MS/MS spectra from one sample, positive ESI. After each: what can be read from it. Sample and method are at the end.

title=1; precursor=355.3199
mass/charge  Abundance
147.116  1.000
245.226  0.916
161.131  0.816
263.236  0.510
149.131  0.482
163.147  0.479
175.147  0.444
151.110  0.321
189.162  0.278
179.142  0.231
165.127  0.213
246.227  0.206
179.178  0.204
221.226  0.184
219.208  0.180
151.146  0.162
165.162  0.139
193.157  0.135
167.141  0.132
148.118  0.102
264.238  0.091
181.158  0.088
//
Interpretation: Ion formula probably C22H43O3+. This scan alone may not settle the call. Much of the strong signal is not assigned to this ion. tR 5.0 min.

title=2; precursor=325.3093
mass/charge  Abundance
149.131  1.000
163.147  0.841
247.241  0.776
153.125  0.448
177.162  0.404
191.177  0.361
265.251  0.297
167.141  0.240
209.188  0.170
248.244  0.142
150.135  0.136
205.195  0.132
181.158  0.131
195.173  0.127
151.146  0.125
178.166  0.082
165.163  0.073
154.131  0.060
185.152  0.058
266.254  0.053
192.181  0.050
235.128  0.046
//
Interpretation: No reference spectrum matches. No formula scored well. Low-mass fragments fit 165.163 C12H21+. tR 5.1 min.

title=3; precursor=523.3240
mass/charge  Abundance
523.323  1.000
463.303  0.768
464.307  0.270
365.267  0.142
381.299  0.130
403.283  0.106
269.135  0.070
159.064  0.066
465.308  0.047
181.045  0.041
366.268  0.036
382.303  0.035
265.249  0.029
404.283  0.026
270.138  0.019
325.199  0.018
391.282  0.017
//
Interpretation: [M+Na]+ of C27H48O8; a weak lead is 2,3-diacetyloxypropyl 12-acetyloxyoctadecanoate, CCCCCCC(CCCCCCCCCCC(=O)OCC(COC(C)=O)OC(C)=O)OC(C)=O or something close to it. Estimated probability 0.52. tR 5.1 min.
Peak assignments: 159.064 C7H11O4+ | 269.135 C12H22NaO5+ | 381.299 C23H41O4+ | 463.303 C25H44NaO6+ | 523.323 precursor
Structure candidates for C27H48O8 [M+Na]+, most likely first: 2,3-diacetyloxypropyl 12-acetyloxyoctadecanoate, CCCCCCC(CCCCCCCCCCC(=O)OCC(COC(C)=O)OC(C)=O)OC(C)=O, p=0.37 | 1,3-diacetyloxypropan-2-yl 12-acetyloxyoctadecanoate, CCCCCCC(CCCCCCCCCCC(=O)OC(COC(C)=O)COC(C)=O)OC(C)=O, p=0.07 | CCCCCCCC(CCCCCCCCCC(=O)OCC(COC(C)=O)OC(C)=O)OC(C)=O, p=0.06 | 2,3-diacetyloxypropyl 3-acetyloxyoctadecanoate, CCCCCCCCCCCCCCCC(CC(=O)OCC(COC(C)=O)OC(C)=O)OC(C)=O, p=0.03 | none of these, p=0.47

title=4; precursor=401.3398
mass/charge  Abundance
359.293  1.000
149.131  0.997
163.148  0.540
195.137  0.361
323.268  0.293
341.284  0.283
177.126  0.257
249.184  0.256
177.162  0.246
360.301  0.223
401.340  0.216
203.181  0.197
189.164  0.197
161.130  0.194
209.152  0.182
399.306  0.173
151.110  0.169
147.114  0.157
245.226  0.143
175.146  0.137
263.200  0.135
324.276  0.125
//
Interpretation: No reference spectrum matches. No formula scored well. Precursor loses C3H6 to 359.293. Low-mass fragments fit 163.148 C12H19+. tR 5.1 min.

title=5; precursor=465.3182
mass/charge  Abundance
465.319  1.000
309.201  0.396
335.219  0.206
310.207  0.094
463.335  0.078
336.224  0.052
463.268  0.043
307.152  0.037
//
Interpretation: Ion formula probably C25H46NaO6+. This scan alone may not settle the call. tR 5.2 min.

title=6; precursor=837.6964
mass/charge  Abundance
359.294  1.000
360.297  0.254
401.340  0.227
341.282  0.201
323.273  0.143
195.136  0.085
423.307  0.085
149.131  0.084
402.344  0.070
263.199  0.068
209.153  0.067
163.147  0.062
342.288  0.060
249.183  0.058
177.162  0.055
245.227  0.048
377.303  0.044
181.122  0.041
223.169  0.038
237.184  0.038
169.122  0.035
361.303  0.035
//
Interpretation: Ion formula probably C54H93O6+. Estimated probability 0.51. tR 5.2 min.
Peak assignments: 163.147 C12H19+ | 181.122 C11H17O2+ | 209.153 C13H21O2+ | 245.227 C18H29+ | 263.199 C17H27O2+ | 323.273 C24H35+ | 341.282 C24H37O+ | 359.294 C24H39O2+ | 377.303 C24H41O3+ | 401.340 C27H45O2+
Structure candidates for C27H46O3 [2M+H]+, most likely first: CC(C)OC(=O)CCC(C)C1CCC2C3CCC4CC(O)CCC4(C)C3CCC12C, p=0.30 | none of these, p=0.70

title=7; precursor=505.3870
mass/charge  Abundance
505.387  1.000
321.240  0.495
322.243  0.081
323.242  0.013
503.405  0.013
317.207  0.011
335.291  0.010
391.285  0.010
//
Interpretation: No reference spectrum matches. Tentative formulas, best first: C29H54NaO5+ 0.09. tR 5.4 min.

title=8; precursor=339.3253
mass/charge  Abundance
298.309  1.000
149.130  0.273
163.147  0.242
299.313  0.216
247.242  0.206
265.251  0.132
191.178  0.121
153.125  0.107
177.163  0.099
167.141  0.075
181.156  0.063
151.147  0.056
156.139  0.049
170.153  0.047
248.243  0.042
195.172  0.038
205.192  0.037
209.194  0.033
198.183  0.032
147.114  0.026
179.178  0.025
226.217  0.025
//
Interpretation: Composition C22H43O2+; not identified further. This scan alone may not settle the call. Much of the strong signal is not assigned to this ion. tR 5.4 min.

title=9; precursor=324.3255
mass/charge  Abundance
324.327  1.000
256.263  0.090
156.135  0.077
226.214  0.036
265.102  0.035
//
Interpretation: Ion formula probably C21H42NO+. tR 5.5 min.

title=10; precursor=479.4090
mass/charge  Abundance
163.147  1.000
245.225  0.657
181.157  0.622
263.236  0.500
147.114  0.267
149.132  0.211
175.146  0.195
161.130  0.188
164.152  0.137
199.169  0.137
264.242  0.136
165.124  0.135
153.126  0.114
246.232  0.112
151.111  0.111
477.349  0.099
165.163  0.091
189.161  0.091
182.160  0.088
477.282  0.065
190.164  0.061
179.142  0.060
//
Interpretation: Composition C30H55O4+; not identified further. This scan alone may not settle the call. tR 5.6 min.

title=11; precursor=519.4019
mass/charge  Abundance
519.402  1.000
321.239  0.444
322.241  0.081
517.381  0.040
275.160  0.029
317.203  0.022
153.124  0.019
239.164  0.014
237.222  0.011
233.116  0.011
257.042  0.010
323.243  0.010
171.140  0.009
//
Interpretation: Ion formula probably C32H55O5+. This scan alone may not settle the call. tR 5.6 min.

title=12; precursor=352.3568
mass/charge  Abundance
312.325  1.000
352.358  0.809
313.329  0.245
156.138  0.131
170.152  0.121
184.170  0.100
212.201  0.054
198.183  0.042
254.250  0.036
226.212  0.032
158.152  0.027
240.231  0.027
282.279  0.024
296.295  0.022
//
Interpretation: Ion formula probably C23H46NO+. This scan alone may not settle the call. Estimated probability 0.76. tR 5.7 min.
Peak assignments: 156.138 C9H18NO+ | 184.170 C11H22NO+ | 212.201 C13H26NO+ | 312.325 C20H42NO+ | 352.358 precursor

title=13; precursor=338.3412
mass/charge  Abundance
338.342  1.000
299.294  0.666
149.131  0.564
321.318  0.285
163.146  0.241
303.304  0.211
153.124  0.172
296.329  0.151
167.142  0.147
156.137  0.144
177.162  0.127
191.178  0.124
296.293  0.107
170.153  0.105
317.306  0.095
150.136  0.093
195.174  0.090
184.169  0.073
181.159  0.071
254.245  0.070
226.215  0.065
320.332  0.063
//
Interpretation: Composition C22H44NO+; not identified further. This scan alone may not settle the call. tR 5.8 min.

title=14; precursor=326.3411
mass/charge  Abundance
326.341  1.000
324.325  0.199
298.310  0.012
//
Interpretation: Composition C21H44NO+; not identified further. This scan alone may not settle the call. tR 5.8 min.

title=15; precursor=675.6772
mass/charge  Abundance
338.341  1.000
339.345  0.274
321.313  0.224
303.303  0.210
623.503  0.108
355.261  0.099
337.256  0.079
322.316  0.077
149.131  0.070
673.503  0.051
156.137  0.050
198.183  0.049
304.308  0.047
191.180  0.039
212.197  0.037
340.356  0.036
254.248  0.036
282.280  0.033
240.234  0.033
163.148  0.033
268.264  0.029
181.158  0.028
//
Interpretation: C44H87N2O2+; most likely C22H43NO as [2M+H]+. No structure assigned. Another ion of the same compound would help confirm this. Estimated probability 0.79. tR 5.8 min.
Peak assignments: 149.131 C11H17+ | 303.303 C22H39+ | 338.341 C22H44NO+

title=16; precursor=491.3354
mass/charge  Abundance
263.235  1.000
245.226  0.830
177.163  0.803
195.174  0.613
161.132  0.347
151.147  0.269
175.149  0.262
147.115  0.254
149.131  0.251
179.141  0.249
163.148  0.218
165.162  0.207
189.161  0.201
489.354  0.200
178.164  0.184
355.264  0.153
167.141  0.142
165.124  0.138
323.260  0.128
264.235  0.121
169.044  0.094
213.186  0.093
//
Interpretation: C27H48NaO6+; most likely C27H48O6 as [M+Na]+. No structure assigned. This scan alone may not settle the call. Estimated probability 0.78. tR 5.9 min.
Peak assignments: 149.131 C11H17+ | 151.147 C11H19+ | 161.132 C12H17+ | 163.148 C12H19+ | 165.124 C9H18NaO+ | 167.141 C9H20NaO+ | 177.163 C13H21+ | 179.141 C10H20NaO+ | 195.174 C13H23O+ | 245.226 C18H29+ | 355.264 C24H35O2+

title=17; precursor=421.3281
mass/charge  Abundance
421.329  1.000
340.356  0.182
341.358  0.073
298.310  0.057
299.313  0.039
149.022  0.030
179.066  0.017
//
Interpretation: Ion formula probably C24H46NaO4+. This scan alone may not settle the call. tR 6.0 min.

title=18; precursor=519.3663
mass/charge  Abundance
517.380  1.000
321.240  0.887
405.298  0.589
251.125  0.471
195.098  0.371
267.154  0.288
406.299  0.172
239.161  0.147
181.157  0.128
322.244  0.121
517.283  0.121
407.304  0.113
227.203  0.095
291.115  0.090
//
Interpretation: C29H52NaO6+; most likely C29H52O6 as [M+Na]+. No structure assigned. This scan alone may not settle the call. Estimated probability 0.79. tR 6.0 min.
Peak assignments: 195.098 C9H16NaO3+ | 239.161 C12H24NaO3+ | 251.125 C12H20NaO4+ | 321.240 C18H34NaO3+

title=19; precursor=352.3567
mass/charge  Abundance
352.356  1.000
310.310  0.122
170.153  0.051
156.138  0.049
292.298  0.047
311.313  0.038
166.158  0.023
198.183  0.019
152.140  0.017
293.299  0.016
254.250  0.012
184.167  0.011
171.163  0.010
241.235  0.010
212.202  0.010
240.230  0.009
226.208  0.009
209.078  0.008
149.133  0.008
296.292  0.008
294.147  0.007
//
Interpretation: [M+H]+ of C23H45NO; a weak lead is amylamine-C18:1, CCCCCCCCC=CCCCCCCCC(=O)NCCCCC or something close to it. Estimated probability 0.56. tR 6.1 min.
Peak assignments: 156.138 C9H18NO+ | 170.153 C10H20NO+ | 310.310 C20H40NO+ | 352.356 precursor

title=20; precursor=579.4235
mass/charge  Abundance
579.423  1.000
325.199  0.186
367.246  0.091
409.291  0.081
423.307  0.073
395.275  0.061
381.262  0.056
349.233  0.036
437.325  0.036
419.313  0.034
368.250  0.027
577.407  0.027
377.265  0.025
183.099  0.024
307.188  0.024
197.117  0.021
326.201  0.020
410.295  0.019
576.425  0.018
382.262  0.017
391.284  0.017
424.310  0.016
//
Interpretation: Ion formula probably C32H60NaO7+. Another ion of the same compound would help confirm this. Estimated probability 0.61. tR 6.1 min.
Peak assignments: 183.099 C8H16NaO3+ | 197.117 C11H17O3+ | 349.233 C19H34NaO4+ | 377.265 C21H38NaO4+ | 395.275 C21H40NaO5+ | 409.291 C22H42NaO5+ | 419.313 C24H44NaO4+ | 423.307 C23H44NaO5+ | 579.423 precursor

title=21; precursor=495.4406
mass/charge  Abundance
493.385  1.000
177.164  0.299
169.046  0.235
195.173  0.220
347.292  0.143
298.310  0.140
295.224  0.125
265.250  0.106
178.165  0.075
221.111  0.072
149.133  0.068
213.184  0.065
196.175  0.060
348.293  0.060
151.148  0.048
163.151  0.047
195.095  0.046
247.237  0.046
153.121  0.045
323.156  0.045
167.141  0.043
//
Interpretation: Ion formula probably C31H59O4+. tR 6.2 min.

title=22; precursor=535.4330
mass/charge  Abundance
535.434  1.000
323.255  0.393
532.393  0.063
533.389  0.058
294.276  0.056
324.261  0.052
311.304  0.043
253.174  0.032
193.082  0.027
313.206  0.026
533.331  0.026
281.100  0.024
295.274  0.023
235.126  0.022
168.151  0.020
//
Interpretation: Ion formula probably C31H60NaO5+. Another ion of the same compound would help confirm this. Estimated probability 0.72. tR 6.2 min.
Peak assignments: 323.255 C18H36NaO3+ | 535.434 precursor

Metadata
Acquired on: maXis
Preparation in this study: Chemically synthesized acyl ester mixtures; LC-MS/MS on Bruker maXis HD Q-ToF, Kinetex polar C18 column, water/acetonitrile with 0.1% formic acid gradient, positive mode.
Run details: material: synthetic acyl ester mixture with fatty acid C19:0; method: LC-MS/MS, maXis Q-ToF, positive mode; run type: standard
Data set: Synthetic mixtures of acyl esters
Tags: acyl esters, lipid
MassIVE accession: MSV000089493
